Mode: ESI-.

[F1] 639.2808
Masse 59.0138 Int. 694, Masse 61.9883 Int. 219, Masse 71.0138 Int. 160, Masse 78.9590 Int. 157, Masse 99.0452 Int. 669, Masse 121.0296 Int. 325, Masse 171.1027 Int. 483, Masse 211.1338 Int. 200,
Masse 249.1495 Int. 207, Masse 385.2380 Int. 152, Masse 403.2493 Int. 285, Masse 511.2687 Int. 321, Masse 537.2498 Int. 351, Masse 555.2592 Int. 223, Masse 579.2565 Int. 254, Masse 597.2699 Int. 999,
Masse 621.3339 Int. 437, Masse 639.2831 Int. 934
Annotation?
Best ion formula, uncertain: C35H43O11-. Estimated probability 0.83. CE 27.5.
Peak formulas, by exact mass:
- 59.0138 = C2H3O2-
- 71.0138 = C3H3O2-
- 99.0452 = C5H7O2-
- 121.0296 = C7H5O2-
- 171.1027 = C9H15O3-
- 211.1338 = C12H19O3-
- 249.1495 = C15H21O3-
- 403.2493 = C24H35O5-
- 537.2498 = C31H37O8-
- 639.2831 = C35H43O11- precursor

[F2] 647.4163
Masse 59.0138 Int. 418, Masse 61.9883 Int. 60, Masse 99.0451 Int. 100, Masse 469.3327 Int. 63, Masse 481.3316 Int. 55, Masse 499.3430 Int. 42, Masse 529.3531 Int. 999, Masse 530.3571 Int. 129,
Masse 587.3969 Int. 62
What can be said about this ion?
Ion formula C37H59O9-; adduct and structure open. CE 27.5.

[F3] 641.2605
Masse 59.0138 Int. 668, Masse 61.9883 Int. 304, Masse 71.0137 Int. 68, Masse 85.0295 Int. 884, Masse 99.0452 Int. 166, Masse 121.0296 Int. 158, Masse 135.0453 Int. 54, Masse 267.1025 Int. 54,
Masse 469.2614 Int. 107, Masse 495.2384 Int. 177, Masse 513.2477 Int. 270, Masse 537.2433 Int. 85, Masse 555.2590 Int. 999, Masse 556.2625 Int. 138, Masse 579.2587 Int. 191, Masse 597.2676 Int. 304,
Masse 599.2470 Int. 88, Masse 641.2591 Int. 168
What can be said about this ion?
Ion formula C34H41O12-; adduct and structure open. CE 27.5.

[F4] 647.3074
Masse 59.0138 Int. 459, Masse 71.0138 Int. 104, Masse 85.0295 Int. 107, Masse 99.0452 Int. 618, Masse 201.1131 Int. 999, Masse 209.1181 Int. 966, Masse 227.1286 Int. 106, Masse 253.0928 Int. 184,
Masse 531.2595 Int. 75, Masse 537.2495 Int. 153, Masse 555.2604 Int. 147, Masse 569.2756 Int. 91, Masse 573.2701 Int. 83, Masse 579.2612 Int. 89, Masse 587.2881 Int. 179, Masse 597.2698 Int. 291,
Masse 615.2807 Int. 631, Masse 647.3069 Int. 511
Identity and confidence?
Best ion formula, uncertain: C34H47O12-. Estimated probability 0.82. CE 27.5.
Peak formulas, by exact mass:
- 59.0138 = C2H3O2-
- 71.0138 = C3H3O2-
- 85.0295 = C4H5O2-
- 99.0452 = C5H7O2-
- 201.1131 = C10H17O4-
- 209.1181 = C12H17O3-
- 227.1286 = C12H19O4-
- 253.0928 = C9H17O8-
- 537.2495 = C31H37O8-
- 555.2604 = C31H39O9- (C3H8O3 lost)
- 569.2756 = C32H41O9- (C2H6O3 lost)
- 579.2612 = C33H39O9- (CH8O3 lost)
- 587.2881 = C32H43O10- (C2H4O2 lost)
- 615.2807 = C33H43O11- (CH4O lost)
- 647.3069 = C34H47O12- precursor

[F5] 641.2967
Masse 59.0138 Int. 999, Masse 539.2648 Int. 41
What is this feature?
Best ion formula, uncertain: C35H45O11-. Estimated probability 0.83. CE 27.5.
Peak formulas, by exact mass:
- 59.0138 = C2H3O2-
- 539.2648 = C31H39O8-

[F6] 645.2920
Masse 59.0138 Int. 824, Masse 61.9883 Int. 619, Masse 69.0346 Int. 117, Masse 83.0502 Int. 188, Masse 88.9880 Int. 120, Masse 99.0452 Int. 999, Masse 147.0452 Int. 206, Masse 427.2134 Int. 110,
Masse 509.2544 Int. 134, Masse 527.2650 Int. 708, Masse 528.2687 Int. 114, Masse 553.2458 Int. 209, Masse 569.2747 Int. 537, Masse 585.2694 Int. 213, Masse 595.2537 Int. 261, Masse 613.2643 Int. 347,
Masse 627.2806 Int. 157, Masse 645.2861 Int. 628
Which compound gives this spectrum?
Low-mass fragments fit 99.0452 C5H7O2-, 83.0502 C5H7O-, 69.0346 C4H5O-, 59.0138 C2H3O2-. CE 27.5.

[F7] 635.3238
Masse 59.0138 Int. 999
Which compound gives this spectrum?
Tentative formulas, best first: C38H43N4O5- (94% of fragment height). Low-mass fragments fit 59.0138 C2H3O2-. CE 27.5.

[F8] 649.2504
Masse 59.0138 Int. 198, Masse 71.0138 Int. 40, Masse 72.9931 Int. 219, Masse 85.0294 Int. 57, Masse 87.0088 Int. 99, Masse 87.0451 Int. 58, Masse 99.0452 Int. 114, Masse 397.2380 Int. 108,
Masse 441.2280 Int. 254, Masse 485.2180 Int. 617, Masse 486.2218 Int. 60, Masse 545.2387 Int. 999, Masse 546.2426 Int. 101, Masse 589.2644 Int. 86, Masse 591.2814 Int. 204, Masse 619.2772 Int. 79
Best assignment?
Ion formula C32H41O14-; adduct and structure open. CE 27.5.

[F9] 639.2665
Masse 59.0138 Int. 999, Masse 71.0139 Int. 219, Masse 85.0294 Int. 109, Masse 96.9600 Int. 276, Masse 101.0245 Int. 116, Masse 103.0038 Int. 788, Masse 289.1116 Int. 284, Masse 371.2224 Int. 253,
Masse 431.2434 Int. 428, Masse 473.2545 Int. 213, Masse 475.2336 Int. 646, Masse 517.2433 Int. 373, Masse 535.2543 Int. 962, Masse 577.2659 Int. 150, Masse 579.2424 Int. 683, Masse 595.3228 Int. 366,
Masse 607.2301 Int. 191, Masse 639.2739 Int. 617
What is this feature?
Low-mass fragments fit 103.0038 C3H3O4-, 101.0245 C4H5O3-, 85.0294 C4H5O2-, 71.0139 C3H3O2-, 59.0138 C2H3O2-. CE 27.5.

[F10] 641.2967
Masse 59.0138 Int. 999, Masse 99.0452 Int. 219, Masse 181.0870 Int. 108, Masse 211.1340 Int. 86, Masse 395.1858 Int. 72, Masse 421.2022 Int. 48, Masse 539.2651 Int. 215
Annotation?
Best ion formula, uncertain: C35H45O11-. Estimated probability 0.80. CE 27.5.
Peak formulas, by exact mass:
- 59.0138 = C2H3O2-
- 99.0452 = C5H7O2-
- 181.0870 = C10H13O3-
- 211.1340 = C12H19O3-
- 421.2022 = C26H29O5-
- 539.2651 = C31H39O8-

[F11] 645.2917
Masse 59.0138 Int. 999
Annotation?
Best ion formula, uncertain: C34H45O12-. Estimated probability 0.56. CE 27.5.
Peak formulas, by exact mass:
- 59.0138 = C2H3O2-

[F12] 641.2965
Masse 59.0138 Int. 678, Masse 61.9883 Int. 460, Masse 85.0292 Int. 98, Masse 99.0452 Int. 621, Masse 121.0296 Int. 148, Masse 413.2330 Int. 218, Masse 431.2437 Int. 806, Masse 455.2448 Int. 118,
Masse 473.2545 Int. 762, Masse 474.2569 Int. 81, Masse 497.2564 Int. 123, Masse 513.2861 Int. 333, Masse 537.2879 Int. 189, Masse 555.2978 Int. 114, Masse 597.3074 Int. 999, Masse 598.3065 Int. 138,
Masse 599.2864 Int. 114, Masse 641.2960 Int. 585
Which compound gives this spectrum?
Best ion formula, uncertain: C35H45O11-. Estimated probability 0.82. CE 27.5.
Peak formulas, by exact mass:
- 59.0138 = C2H3O2-
- 85.0292 = C4H5O2-
- 99.0452 = C5H7O2-
- 121.0296 = C7H5O2-
- 431.2437 = C25H35O6-
- 455.2448 = C27H35O6-
- 473.2545 = C27H37O7-
- 497.2564 = C29H37O7-
- 513.2861 = C30H41O7-
- 537.2879 = C32H41O7-
- 555.2978 = C32H43O8- (C3H2O3 lost)
- 597.3074 = C34H45O9- (CO2 lost)
- 599.2864 = C33H43O10- (C2H2O lost)
- 641.2960 = C35H45O11- precursor

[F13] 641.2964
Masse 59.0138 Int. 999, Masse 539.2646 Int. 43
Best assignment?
Best ion formula, uncertain: C35H45O11-. Estimated probability 0.83. CE 27.5.
Peak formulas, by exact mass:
- 59.0138 = C2H3O2-

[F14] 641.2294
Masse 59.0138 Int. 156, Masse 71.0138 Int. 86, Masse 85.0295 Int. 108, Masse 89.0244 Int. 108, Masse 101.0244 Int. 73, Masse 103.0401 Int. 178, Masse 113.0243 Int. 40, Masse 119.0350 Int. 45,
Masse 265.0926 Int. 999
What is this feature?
Best ion formula, uncertain: C26H41O18-. CE 27.5.

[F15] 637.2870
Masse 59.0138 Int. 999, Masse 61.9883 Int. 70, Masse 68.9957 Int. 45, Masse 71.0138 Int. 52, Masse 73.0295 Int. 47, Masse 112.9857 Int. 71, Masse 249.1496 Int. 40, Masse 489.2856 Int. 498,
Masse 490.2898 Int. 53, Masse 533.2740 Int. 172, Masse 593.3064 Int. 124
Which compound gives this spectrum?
Best ion formula, uncertain: C32H45O13-. Estimated probability 0.79. CE 27.5.
Peak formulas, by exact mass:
- 59.0138 = C2H3O2-
- 71.0138 = C3H3O2-
- 73.0295 = C3H5O2-
- 249.1496 = C15H21O3-
- 489.2856 = C28H41O7-

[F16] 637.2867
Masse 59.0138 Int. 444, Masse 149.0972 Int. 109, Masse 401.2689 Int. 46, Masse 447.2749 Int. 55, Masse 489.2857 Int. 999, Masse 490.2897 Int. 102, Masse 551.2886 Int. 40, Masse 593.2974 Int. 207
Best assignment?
C32H45O13-; most likely C32H46O13 as [M-H]-. No structure assigned. Estimated probability 0.75. CE 27.5.
Peak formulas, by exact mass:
- 59.0138 = C2H3O2-
- 149.0972 = C10H13O-
- 489.2857 = C28H41O7-
- 551.2886 = C29H43O10- (C3H2O3 lost)
- 593.2974 = C31H45O11- (CO2 lost)

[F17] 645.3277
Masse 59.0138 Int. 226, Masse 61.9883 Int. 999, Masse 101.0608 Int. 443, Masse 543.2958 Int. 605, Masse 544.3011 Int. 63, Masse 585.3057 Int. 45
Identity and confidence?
Low-mass fragments fit 101.0608 C5H9O2-, 59.0138 C2H3O2-. CE 27.5.

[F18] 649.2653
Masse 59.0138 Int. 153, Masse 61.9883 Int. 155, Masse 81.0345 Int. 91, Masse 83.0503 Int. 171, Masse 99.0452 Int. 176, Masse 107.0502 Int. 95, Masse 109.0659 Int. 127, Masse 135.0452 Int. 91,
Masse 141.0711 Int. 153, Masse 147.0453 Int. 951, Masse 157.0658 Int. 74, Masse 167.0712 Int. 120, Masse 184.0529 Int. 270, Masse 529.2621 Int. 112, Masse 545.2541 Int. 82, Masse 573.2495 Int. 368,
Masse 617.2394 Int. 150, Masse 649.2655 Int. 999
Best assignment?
Mass differences fit CH4O to 617.2394. Low-mass fragments fit 141.0711 C11H9-, 109.0659 C7H9O-, 107.0502 C7H7O-, 99.0452 C5H7O2-, 83.0503 C5H7O-, 81.0345 C5H5O-, 59.0138 C2H3O2-. CE 27.5.

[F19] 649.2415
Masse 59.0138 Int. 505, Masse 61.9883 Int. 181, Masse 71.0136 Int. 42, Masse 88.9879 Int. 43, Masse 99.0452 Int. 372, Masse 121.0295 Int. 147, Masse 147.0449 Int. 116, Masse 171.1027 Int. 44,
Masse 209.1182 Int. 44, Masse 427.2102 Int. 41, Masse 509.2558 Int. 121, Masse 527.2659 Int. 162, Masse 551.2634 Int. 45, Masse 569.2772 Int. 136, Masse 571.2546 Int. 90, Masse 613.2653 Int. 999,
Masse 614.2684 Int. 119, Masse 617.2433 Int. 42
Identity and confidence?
Best ion formula, uncertain: C33H42ClO11-. Estimated probability 0.77. CE 27.5.
Peak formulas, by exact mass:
- 59.0138 = C2H3O2-
- 71.0136 = C3H3O2-
- 88.9879 = C2HO4-
- 99.0452 = C5H7O2-
- 121.0295 = C7H5O2-
- 147.0449 = C9H7O2-
- 171.1027 = C9H15O3-
- 209.1182 = C12H17O3-
- 509.2558 = C30H37O7-
- 527.2659 = C30H39O8-
- 569.2772 = C32H41O9- (CHClO2 lost)
- 571.2546 = C31H39O10- (C2H3ClO lost)
- 613.2653 = C33H41O11- (HCl lost)

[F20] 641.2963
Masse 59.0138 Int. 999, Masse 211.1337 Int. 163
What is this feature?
Best ion formula, uncertain: C35H45O11-. Estimated probability 0.80. CE 27.5.
Peak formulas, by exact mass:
- 59.0138 = C2H3O2-
- 211.1337 = C12H19O3-

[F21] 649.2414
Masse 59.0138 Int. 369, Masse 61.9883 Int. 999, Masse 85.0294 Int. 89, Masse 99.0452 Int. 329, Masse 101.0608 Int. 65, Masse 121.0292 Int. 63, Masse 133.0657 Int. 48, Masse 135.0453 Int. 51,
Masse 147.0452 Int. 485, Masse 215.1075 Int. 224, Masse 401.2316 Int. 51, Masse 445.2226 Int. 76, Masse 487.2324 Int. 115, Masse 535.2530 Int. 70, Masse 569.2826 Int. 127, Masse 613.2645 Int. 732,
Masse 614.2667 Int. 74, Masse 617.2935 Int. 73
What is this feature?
Best ion formula, uncertain: C33H42ClO11-. CE 27.5.

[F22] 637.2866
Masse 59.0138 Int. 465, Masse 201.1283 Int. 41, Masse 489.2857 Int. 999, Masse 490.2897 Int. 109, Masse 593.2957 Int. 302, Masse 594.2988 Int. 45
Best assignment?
C32H45O13-; most likely C32H46O13 as [M-H]-. No structure assigned. Estimated probability 0.76. CE 27.5.
Peak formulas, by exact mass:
- 59.0138 = C2H3O2-
- 201.1283 = C14H17O-
- 489.2857 = C28H41O7-

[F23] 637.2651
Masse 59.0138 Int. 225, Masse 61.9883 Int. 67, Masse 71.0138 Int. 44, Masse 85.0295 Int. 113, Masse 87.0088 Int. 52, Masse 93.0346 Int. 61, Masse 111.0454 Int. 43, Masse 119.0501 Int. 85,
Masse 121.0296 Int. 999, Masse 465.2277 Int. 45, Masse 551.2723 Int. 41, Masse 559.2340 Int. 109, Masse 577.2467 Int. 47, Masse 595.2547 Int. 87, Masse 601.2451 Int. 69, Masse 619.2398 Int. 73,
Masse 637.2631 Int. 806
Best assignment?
Tentative formulas, best first: C27H45N2O13S- (95% of fragment height). Low-mass fragments fit 119.0501 C8H7O-, 93.0346 C6H5O-, 87.0088 C3H3O3-, 85.0295 C4H5O2-, 59.0138 C2H3O2-. CE 27.5.

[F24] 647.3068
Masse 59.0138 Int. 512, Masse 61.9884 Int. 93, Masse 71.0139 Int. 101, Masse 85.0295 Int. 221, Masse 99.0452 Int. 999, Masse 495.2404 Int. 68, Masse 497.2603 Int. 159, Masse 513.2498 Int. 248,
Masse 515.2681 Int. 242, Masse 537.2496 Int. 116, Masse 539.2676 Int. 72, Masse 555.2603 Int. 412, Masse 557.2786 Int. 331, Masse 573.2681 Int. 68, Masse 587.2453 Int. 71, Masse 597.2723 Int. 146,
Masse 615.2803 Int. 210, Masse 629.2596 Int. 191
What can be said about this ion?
Best ion formula, uncertain: C34H47O12-. Estimated probability 0.89. CE 27.5.
Peak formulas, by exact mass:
- 59.0138 = C2H3O2-
- 71.0139 = C3H3O2-
- 85.0295 = C4H5O2-
- 99.0452 = C5H7O2-
- 495.2404 = C29H35O7-
- 497.2603 = C22H41O12-
- 513.2498 = C29H37O8-
- 515.2681 = C29H39O8-
- 537.2496 = C31H37O8-
- 539.2676 = C31H39O8-
- 555.2603 = C31H39O9- (C3H8O3 lost)
- 557.2786 = C31H41O9- (C3H6O3 lost)
- 597.2723 = C33H41O10- (CH6O2 lost)

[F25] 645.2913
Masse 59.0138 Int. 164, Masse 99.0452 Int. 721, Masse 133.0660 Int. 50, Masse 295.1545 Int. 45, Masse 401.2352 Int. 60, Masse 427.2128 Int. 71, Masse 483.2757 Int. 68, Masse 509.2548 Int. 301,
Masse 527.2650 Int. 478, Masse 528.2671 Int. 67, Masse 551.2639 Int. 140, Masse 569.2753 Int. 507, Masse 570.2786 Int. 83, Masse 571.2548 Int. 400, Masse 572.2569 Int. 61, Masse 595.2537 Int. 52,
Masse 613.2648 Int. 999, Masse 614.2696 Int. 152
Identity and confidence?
Ion formula C34H45O12-; adduct and structure open. Estimated probability 0.99. CE 27.5.
Peak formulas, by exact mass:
- 59.0138 = C2H3O2-
- 99.0452 = C5H7O2-
- 133.0660 = C9H9O-
- 401.2352 = C24H33O5-
- 427.2128 = C25H31O6-
- 483.2757 = C29H39O6-
- 509.2548 = C30H37O7-
- 527.2650 = C30H39O8-
- 569.2753 = C32H41O9- (C2H4O3 lost)
- 571.2548 = C31H39O10- (C3H6O2 lost)

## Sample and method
Source given for the study: Melia azedarach
Instrument: Q Exactive
Title: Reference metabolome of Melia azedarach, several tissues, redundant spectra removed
